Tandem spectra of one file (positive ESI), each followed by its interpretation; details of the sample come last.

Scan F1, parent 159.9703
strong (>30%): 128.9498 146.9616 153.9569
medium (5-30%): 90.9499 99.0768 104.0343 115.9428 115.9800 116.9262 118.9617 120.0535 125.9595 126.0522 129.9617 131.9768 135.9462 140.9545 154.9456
Reads as inorganic or metal-containing ion. It comes off at 777 s.

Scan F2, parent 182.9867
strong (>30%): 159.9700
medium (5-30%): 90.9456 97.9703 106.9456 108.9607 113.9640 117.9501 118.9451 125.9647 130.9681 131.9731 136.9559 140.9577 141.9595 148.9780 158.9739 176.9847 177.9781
Reads as inorganic or metal-containing ion. This scan alone may not settle the call. It comes off at 755 s.

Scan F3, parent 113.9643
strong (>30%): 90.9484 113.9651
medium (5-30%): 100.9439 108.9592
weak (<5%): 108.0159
Probably not a sample metabolite as such: iron adduct ion, FeC2H4NO+. It comes off at 757 s.

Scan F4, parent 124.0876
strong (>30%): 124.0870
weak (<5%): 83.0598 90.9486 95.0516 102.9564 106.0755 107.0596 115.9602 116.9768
Assigned ions: 107.0596 C6H7N2+, 83.0598 C4H7N2+. Ion formula probably C6H10N3+. It comes off at 719 s.

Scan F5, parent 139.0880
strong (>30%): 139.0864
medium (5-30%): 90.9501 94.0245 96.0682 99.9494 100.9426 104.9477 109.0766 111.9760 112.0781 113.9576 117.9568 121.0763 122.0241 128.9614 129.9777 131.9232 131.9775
The ion is C7H11N2O+. This scan alone may not settle the call. It comes off at 764 s.

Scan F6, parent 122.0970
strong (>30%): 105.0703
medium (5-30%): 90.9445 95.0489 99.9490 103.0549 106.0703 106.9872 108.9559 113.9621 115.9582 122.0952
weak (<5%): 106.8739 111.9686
The ion is C8H12N+. This scan alone may not settle the call. It comes off at 756 s.

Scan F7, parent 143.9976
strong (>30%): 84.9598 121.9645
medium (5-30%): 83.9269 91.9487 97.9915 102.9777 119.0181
Reads as inorganic or metal-containing ion. It comes off at 743 s.

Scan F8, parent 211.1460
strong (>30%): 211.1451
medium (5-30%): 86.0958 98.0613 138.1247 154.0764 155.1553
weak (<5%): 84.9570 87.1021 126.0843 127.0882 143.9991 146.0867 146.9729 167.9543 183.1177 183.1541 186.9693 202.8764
Assigned ions: 155.1553 C9H19N2+, 127.0882 C6H11N2O+, 98.0613 C5H8NO+, 86.0958 C5H12N+. Tentatively Cyclo(proline-leucine), CC(C)CC1NC(=O)C2CCCN2C1=O or a related isomer (C11H18N2O2, [M+H]+). Class: Carboxylic acids and derivatives. It comes off at 779 s.
Structure candidates for C11H18N2O2 [M+H]+, most likely first: 0.58 Cyclo(proline-leucine), CC(C)CC1NC(=O)C2CCCN2C1=O; 0.05 CCCCC1NC(=O)C2CCCN2C1=O; 0.37 other

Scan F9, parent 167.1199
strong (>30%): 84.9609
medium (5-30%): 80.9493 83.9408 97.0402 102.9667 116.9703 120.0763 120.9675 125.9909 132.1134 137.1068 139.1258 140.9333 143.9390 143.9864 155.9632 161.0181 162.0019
Ion formula probably C9H15N2O+. This scan alone may not settle the call. Some main peaks are unassigned, so the spectrum may be mixed. It comes off at 775 s.

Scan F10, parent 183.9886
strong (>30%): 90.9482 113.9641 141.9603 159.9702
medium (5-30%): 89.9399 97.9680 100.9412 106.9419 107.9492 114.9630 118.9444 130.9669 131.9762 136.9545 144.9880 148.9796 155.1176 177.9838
Reads as inorganic or metal-containing ion. It comes off at 769 s.

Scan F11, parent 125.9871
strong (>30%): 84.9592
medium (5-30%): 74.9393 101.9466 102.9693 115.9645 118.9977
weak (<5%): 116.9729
Reads as inorganic or metal-containing ion. It comes off at 742 s.

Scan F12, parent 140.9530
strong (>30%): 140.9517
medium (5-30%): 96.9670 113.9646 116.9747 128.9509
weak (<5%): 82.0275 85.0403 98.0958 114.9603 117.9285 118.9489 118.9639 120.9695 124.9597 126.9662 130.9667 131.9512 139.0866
Unassigned. It comes off at 731 s.

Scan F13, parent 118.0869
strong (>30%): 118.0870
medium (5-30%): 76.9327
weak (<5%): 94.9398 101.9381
Ion formula probably C5H12NO2+. It comes off at 737 s.

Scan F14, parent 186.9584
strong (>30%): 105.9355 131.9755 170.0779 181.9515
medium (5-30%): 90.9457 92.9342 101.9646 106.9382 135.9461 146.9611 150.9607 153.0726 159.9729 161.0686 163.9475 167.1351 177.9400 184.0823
Reads as inorganic or metal-containing ion. This scan alone may not settle the call. It comes off at 773 s.

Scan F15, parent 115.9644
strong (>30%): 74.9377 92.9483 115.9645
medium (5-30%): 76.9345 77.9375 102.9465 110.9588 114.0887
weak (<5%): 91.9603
Reads as inorganic or metal-containing ion. It comes off at 726 s.

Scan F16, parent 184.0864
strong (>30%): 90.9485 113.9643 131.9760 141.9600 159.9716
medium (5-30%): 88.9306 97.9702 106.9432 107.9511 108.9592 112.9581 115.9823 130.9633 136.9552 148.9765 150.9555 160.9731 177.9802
Reads as inorganic or metal-containing ion. It comes off at 770 s.

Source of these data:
Species: Escherichia coli
Mass spectrometer: maXis 4G
Sample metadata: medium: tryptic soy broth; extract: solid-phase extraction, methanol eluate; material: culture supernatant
Data set: AMG Bloom Attack
Keywords: bacteria, cultures, bloom
